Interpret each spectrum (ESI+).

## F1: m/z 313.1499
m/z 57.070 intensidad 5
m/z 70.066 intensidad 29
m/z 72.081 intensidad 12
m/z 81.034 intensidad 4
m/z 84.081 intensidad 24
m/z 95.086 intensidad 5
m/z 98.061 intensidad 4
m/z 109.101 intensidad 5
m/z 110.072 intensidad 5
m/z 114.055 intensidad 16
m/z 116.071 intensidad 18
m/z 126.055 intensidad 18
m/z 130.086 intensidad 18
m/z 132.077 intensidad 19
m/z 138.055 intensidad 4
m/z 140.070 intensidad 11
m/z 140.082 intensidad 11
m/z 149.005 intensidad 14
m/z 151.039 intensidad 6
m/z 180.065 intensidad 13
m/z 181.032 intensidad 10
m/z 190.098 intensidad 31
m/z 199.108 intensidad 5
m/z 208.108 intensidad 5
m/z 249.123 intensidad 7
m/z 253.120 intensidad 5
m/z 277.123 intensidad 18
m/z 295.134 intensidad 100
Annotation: Fragments with one fitting formula: 140.082 C6H10N3O+, 140.070 C7H10NO2+, 130.086 C6H12NO2+, 126.055 C6H8NO2+, 116.071 C5H10NO2+, 114.055 C5H8NO2+, 70.066 C4H8N+. Possible markers: 70.066 (proline immonium). Elutes at 5.3 min.

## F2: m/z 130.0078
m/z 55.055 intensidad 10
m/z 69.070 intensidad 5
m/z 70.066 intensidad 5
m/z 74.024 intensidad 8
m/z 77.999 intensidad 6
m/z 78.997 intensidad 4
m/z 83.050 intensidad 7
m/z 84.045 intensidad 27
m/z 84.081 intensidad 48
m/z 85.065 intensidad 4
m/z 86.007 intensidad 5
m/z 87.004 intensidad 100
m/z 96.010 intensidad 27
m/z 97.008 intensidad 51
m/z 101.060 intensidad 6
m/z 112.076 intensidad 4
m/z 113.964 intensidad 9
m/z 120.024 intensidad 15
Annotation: Unknown. Elutes at 5.3 min.

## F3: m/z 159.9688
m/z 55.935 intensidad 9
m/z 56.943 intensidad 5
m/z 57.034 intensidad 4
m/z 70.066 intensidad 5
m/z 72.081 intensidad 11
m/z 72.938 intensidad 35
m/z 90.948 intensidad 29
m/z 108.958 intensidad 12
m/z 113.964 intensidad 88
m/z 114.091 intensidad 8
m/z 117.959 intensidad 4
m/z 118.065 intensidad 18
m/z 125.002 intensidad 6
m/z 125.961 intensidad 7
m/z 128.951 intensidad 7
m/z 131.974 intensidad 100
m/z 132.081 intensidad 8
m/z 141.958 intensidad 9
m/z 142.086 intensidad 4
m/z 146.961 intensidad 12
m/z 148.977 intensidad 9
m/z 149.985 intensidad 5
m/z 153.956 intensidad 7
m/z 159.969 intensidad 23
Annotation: Reads as inorganic or metal-containing ion. Elutes at 5.3 min.

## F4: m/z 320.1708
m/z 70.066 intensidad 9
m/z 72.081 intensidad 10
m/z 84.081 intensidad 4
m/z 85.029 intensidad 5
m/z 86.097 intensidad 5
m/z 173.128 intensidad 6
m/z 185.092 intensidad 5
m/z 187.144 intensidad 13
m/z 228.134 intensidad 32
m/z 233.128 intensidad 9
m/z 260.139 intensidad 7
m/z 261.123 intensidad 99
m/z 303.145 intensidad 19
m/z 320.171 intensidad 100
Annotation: Tentatively N=C(N)NCCCC1NC(=O)C(Cc2ccc(O)cc2)NC1=O or a related isomer (C15H21N5O3, [M+H]+). Elutes at 5.3 min.
Possible structures for C15H21N5O3 [M+H]+ (probability): N=C(N)NCCCC1NC(=O)C(Cc2ccc(O)cc2)NC1=O (0.59); none of these (0.41)

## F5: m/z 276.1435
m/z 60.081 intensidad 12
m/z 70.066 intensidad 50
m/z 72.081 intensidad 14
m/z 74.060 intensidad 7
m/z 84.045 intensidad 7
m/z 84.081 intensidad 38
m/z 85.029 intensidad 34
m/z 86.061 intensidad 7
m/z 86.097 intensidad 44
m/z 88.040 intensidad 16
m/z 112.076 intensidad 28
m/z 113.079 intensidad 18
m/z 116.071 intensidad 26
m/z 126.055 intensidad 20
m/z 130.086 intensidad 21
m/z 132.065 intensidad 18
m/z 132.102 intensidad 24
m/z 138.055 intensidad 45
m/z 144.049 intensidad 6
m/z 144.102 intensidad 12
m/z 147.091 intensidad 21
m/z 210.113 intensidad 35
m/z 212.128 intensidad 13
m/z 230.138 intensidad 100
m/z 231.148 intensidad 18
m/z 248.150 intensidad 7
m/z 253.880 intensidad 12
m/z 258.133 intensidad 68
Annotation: Mass differences fit H2O to 258.133, CH2O2 to 230.138, CH2O2 + H2O to 212.128, C6H10O4 to 130.086. Fragments with one fitting formula: 147.091 C9H11N2+, 132.102 C6H14NO2+, 130.086 C6H12NO2+, 116.071 C5H10NO2+, 112.076 C6H10NO+, 86.097 C5H12N+, 85.029 C4H5O2+, 84.081 C5H10N+. Possible markers: 86.097 (leucine or isoleucine immonium), 85.029 (the acylcarnitine marker), 84.081 (lysine or pipecolate immonium). Elutes at 5.3 min.

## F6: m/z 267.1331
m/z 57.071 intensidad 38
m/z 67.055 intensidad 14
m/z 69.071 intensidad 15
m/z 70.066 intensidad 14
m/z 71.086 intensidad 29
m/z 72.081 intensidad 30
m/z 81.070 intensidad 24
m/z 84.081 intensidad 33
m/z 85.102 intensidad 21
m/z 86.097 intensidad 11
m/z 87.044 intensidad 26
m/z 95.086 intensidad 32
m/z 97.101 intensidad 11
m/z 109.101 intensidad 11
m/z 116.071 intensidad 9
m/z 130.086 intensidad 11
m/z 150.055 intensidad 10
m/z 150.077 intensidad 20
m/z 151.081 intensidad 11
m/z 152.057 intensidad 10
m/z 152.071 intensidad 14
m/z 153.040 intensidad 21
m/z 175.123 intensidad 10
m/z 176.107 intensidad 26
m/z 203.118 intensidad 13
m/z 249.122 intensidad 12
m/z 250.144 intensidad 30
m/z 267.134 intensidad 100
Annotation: Best ion formula, uncertain: C13H19N2O4+. Elutes at 5.3 min.

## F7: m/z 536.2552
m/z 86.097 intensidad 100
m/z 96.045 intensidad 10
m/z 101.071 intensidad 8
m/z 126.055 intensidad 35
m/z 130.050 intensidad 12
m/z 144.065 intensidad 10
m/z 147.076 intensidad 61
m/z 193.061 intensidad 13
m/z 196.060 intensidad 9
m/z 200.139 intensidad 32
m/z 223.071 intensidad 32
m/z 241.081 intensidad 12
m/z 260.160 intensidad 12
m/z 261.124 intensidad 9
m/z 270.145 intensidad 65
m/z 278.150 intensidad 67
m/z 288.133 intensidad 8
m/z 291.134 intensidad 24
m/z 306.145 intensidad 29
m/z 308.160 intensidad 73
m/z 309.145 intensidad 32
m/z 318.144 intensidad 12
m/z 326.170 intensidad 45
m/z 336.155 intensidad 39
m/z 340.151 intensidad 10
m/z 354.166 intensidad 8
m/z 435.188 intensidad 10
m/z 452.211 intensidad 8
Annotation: Tentative formulas, best first: C21H38N5O11+ 0.17. Fragments with one fitting formula: 147.076 C5H11N2O3+, 144.065 C6H10NO3+, 130.050 C5H8NO3+, 126.055 C6H8NO2+, 101.071 C4H9N2O+, 96.045 C5H6NO+, 86.097 C5H12N+. Possible markers: 86.097 (leucine or isoleucine immonium). Elutes at 5.3 min.

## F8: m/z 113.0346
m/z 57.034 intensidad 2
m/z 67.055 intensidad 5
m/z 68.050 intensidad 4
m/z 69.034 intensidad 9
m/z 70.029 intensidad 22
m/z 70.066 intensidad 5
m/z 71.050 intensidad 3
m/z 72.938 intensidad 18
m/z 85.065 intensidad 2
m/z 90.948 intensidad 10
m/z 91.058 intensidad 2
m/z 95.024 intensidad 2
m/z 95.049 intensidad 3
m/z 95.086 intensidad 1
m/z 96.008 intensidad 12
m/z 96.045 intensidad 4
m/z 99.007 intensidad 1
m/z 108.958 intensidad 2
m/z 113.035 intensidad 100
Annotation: C4H5N2O2+; most likely C4H4N2O2 as [M+H]+. No structure assigned. Elutes at 5.3 min.

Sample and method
Sample origin: Mus musculus
This injection: treatment: high-fat diet
Study: The effect of Hyperoside in High-fat Fed mus on Metabolism
Keywords: hyperin, intestinal flora, transcriptomics, metabolomics
MassIVE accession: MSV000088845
